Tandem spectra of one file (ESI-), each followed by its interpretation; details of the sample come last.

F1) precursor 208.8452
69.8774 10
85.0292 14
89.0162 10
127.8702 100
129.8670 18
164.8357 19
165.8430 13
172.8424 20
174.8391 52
Likely inorganic or metal-containing ion. Confidence 0.65.

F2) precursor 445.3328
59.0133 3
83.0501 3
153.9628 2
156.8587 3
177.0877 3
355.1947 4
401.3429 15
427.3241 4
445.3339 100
Best ion formula, uncertain: C28H45O4-. Confidence 0.74.
Annotated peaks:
- 59.0133: C2H3O2-
- 83.0501: C5H7O-
- 401.3429: C27H45O2- (loss of CO2)
- 445.3339: C28H45O4- precursor

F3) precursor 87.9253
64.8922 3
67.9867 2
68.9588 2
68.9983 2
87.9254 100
Likely inorganic or metal-containing ion. Confidence 0.65.

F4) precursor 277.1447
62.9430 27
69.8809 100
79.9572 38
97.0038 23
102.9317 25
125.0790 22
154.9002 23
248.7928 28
Best ion formula, uncertain: C16H21O4-. Much of the strong signal is not assigned to this ion.

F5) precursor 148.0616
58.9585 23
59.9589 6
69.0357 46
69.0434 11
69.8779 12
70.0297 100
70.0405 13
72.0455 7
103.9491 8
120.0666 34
Ion C5H10NO4-, likely [M-H]- of C5H11NO4; structure open. Confidence 0.81.
Annotated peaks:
- 70.0297: C3H4NO- (loss of C2H6O3)
- 72.0455: C3H6NO- (loss of C2H4O3)
- 120.0666: C4H10NO3- (loss of CO)

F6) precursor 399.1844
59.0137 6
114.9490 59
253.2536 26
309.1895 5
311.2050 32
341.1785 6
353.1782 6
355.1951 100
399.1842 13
Losses from the precursor: CO2 to 355.1951.

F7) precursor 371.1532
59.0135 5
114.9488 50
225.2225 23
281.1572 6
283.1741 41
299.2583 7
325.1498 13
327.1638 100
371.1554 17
Losses from the precursor: CO2 to 327.1638.

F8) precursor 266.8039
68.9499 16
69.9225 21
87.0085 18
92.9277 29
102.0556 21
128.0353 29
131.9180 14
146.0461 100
No confident match or formula.

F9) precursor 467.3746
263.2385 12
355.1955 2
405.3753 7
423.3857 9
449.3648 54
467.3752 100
Ion C28H51O5-, likely [M-H]- of C28H52O5; structure open.

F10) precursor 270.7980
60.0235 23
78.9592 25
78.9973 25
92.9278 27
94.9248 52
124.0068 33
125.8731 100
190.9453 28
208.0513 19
Likely inorganic or metal-containing ion. Confidence 0.65.

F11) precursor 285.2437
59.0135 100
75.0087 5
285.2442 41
Ion C17H33O3-, likely [M-H]- of C17H34O3; structure open. Confidence 0.74.
Annotated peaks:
- 59.0135: C2H3O2-
- 75.0087: C2H3O3-
- 285.2442: C17H33O3- precursor

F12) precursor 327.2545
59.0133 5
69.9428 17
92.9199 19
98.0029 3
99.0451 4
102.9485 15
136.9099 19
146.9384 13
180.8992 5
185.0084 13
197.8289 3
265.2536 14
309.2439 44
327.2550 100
Ion C19H35O4-, likely [M-H]- of C19H36O4; structure open.

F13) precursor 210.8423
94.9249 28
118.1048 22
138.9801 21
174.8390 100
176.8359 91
Likely inorganic or metal-containing ion. Confidence 0.65.

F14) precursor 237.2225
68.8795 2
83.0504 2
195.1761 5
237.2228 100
Ion C16H29O-, likely [M-H]- of C16H30O; structure open. Confidence 0.81.
Annotated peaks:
- 83.0504: C5H7O-
- 195.1761: C13H23O- (loss of C3H6)
- 237.2228: C16H29O- precursor
